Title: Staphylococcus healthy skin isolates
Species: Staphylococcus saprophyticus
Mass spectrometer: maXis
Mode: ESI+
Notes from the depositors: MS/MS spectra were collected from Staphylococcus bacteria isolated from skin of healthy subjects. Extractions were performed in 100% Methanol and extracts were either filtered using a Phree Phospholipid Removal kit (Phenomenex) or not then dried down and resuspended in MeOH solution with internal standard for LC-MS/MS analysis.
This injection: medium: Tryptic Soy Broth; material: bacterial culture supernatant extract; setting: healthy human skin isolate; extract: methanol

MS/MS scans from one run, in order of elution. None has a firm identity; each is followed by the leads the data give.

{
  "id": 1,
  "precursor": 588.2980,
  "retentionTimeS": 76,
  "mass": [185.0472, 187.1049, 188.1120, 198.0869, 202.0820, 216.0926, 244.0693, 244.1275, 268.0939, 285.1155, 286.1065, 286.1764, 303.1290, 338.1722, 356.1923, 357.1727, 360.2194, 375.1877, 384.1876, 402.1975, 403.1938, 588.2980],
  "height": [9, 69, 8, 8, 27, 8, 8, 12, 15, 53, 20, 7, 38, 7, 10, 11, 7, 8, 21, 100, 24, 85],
  "annotation": ["", "", "C6H14N5O2+", "C8H12N3O3+", "", "", "", "", "", "", "", "", "", "", "", "", "", "", "", "", "", "C24H42N7O10+ (precursor)"]
}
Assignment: Ion formula probably C24H42N7O10+. (p = 0.78)

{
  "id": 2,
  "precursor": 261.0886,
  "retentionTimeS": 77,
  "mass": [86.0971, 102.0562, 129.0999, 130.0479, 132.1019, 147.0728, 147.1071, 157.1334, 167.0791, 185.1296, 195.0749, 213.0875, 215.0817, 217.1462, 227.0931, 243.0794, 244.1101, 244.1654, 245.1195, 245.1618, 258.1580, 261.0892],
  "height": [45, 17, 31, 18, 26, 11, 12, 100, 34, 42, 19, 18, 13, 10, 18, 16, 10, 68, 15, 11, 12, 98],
  "annotation": ["C5H12N+", "C4H8NO2+", "", "C5H8NO3+", "C6H14NO2+", "", "", "C8H17N2O+", "", "C9H17N2O2+", "C9H11N2O3+", "C9H13N2O4+", "", "", "", "C10H15N2O3S+", "", "", "", "", "", "C10H17N2O4S+ (precursor)"]
}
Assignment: Ion C10H17N2O4S+, likely [M+H]+ of C10H16N2O4S; structure open. (p = 0.81)

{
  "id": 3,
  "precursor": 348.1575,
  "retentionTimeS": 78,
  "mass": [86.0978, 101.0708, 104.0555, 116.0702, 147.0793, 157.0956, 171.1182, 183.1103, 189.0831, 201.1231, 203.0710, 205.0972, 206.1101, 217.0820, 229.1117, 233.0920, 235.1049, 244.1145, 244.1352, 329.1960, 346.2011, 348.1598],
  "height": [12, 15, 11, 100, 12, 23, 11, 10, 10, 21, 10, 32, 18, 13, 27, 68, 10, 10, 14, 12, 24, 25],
  "annotation": ["C5H12N+", "C4H9N2O+", "", "C5H10NO2+", "C10H11O+", "C7H13N2O2+", "", "", "", "C9H17N2O3+", "", "C11H13N2O2+", "", "C8H13N2O5+", "", "C12H13N2O3+", "C12H15N2O3+", "", "C12H22NO2S+", "", "", "C14H26N3O5S+ (precursor)"]
}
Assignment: Ion C14H26N3O5S+, likely [M+H]+ of C14H25N3O5S; structure open. Class: Carboxylic acids and derivatives. This scan alone may not settle the call. (p = 0.92).
Chance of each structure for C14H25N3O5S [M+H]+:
Thr-Met-Pro, CSCCC(NC(=O)C(N)C(C)O)C(=O)N1CCCC1C(=O)O, p=0.39
not listed, p=0.61

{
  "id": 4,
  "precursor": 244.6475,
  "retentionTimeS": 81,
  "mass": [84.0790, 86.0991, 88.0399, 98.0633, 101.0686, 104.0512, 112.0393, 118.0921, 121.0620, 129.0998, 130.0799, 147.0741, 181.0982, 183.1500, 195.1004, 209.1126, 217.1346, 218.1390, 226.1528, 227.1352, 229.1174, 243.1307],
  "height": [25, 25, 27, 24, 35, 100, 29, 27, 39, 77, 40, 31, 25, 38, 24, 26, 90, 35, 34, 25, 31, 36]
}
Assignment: No confident formula. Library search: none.

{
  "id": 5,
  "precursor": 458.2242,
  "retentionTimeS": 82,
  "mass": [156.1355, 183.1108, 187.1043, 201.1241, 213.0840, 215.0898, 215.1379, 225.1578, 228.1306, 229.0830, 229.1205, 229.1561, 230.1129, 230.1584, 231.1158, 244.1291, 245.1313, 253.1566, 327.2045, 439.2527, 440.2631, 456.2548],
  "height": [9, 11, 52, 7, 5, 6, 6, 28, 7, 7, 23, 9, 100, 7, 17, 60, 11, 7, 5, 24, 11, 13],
  "annotation": ["", "", "", "C9H17N2O3+", "", "C10H15O5+", "C10H19N2O3+", "", "C5H18N5O5+", "", "", "", "C9H16N3O4+", "C9H20N5O2+", "", "C10H18N3O4+", "", "", "", "", "", ""]
}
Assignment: Ion C19H32N5O8+, likely [M+H]+ of C19H31N5O8; structure open. (p = 0.72).
Chance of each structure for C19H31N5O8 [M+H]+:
CC(C)C(NC(=O)C(N)CCC(=O)O)C(=O)N1CCCC1C(=O)NC(CC(N)=O)C(=O)O (in silico), p=0.16
not listed, p=0.84

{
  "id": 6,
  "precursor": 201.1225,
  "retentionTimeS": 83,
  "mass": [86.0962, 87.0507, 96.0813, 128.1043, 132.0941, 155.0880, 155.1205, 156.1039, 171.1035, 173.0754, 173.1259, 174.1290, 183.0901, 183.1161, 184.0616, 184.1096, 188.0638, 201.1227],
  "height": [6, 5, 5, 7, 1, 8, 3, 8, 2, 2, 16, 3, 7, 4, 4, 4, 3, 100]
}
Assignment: Composition C9H17N2O3+; not identified further. This scan alone may not settle the call.

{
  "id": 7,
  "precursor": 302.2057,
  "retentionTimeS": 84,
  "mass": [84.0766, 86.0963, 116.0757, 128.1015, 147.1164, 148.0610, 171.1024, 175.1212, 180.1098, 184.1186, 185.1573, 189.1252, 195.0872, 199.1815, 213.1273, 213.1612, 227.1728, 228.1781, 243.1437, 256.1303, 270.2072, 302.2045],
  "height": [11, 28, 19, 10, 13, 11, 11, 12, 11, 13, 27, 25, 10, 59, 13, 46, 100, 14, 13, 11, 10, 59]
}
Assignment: Neutral losses: C2H5NO2 to 227.1728. Fragments with one fitting formula: 86.0963 C5H12N+. Often a marker: 86.0963 (leucine or isoleucine immonium); isomers are possible. Formula candidates: C14H28N3O4+ (score 0.18, explains 70%). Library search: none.

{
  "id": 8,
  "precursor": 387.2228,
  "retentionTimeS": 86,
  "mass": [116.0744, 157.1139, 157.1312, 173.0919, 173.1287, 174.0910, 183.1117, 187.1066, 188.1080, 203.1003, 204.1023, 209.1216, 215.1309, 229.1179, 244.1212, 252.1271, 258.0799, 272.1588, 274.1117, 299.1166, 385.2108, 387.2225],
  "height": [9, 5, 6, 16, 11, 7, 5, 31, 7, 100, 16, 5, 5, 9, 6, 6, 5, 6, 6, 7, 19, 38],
  "annotation": ["", "", "", "C7H13N2O3+", "C8H17N2O2+", "C11H12NO+", "C9H15N2O2+", "C8H15N2O3+", "", "C8H15N2O4+", "", "", "", "C10H17N2O4+", "", "", "", "C12H22N3O4+", "", "", "", "C17H31N4O6+ (precursor)"]
}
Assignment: Ion C17H31N4O6+, likely [M+H]+ of C17H30N4O6; structure open. Class: Polypeptides. This scan alone may not settle the call. (p = 0.85)

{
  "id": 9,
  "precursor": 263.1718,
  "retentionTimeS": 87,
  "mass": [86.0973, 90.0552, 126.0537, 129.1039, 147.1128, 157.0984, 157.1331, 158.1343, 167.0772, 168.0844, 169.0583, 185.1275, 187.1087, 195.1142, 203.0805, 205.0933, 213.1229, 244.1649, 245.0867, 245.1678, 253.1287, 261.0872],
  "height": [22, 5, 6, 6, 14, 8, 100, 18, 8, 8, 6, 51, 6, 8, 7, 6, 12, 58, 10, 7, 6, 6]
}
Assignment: Neutral losses: C6H6 to 185.1275. Fragments with one fitting formula: 129.1039 C6H13N2O+, 86.0973 C5H12N+. Often a marker: 86.0973 (leucine or isoleucine immonium); isomers are possible. No confident formula. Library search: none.

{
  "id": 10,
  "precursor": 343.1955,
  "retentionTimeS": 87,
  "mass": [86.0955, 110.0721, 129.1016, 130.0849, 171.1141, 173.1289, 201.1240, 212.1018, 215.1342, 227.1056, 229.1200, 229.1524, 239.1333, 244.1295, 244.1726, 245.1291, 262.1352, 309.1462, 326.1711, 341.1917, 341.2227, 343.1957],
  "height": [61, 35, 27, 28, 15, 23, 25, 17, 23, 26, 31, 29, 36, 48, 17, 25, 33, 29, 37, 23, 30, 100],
  "annotation": ["C5H12N+", "C5H8N3+", "C6H13N2O+", "", "C8H15N2O2+", "C8H17N2O2+", "C9H17N2O3+", "C9H14N3O3+", "", "", "C10H17N2O4+", "C11H21N2O3+", "C7H19N4O5+", "C10H18N3O4+", "", "C14H17N2O2+", "", "", "C15H24N3O5+", "", "", "C15H27N4O5+ (precursor)"]
}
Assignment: Ion formula probably C15H27N4O5+. This scan alone may not settle the call. (p = 0.71)

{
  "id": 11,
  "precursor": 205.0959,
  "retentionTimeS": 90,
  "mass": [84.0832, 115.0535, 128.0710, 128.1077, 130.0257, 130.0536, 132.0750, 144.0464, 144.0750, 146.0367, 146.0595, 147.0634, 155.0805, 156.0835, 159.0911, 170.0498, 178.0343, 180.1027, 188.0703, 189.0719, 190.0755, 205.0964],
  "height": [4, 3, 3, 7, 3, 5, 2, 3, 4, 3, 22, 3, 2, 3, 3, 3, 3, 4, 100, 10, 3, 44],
  "annotation": ["", "", "", "", "", "", "", "", "", "", "C9H8NO+", "", "", "", "", "", "", "", "C11H10NO2+", "", "", "C11H13N2O2+ (precursor)"]
}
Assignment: [M+H]+ of C11H12N2O2, probably Tryptophan, NC(Cc1c[nH]c2ccccc12)C(=O)O. Class: Indoles and derivatives. This scan alone may not settle the call. (p = 0.79).
Chance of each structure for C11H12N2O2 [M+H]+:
Tryptophan, NC(Cc1c[nH]c2ccccc12)C(=O)O, p=0.79
not listed, p=0.21

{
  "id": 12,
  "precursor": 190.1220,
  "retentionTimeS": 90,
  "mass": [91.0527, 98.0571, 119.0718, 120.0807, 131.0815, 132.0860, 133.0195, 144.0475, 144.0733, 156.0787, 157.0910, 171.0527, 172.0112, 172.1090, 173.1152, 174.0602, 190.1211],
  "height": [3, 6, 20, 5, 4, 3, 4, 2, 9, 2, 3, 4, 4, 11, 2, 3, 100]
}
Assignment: Ion formula probably C12H16NO+.

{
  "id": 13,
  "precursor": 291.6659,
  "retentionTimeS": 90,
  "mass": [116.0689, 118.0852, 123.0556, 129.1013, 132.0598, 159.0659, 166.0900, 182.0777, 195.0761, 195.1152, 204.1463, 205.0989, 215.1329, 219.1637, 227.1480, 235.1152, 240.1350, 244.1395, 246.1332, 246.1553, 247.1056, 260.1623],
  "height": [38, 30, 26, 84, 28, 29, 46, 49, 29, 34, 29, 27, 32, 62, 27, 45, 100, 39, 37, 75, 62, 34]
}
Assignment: No confident formula. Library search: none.

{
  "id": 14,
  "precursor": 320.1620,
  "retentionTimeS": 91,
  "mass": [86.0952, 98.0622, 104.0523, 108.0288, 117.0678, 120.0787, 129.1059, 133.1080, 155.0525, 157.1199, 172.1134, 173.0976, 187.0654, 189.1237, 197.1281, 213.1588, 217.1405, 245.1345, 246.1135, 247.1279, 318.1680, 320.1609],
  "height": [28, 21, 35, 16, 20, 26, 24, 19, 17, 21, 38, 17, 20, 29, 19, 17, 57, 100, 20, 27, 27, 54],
  "annotation": ["C5H12N+", "", "C4H10NS+", "C2H6NO4+", "", "", "", "", "C8H11OS+", "", "", "", "", "C8H17N2O3+", "C10H17N2O2+", "C11H21N2O2+", "", "", "C11H20NO3S+", "", "", "C13H26N3O4S+ (precursor)"]
}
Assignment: Ion C13H26N3O4S+, likely [M+H]+ of C13H25N3O4S; structure open. Class: Carboxylic acids and derivatives. This scan alone may not settle the call. (p = 0.92).
Chance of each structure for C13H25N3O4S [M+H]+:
Met-Leu-Gly, CSCCC(N)C(=O)NC(CC(C)C)C(=O)NCC(=O)O, p=0.10
Met-Ile-Gly, CCC(C)C(NC(=O)C(N)CCSC)C(=O)NCC(=O)O, p=0.10
not listed, p=0.80

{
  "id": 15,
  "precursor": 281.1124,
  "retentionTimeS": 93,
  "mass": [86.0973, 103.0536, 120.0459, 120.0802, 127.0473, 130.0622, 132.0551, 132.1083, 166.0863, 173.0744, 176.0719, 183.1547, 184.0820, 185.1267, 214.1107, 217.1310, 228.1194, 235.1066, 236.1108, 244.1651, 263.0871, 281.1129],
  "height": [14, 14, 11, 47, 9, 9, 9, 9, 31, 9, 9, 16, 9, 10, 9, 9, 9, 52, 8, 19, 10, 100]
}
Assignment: Tentatively Asp-Phe, NC(CC(=O)O)C(=O)NC(Cc1ccccc1)C(=O)O or a related isomer (C13H16N2O5, [M+H]+).
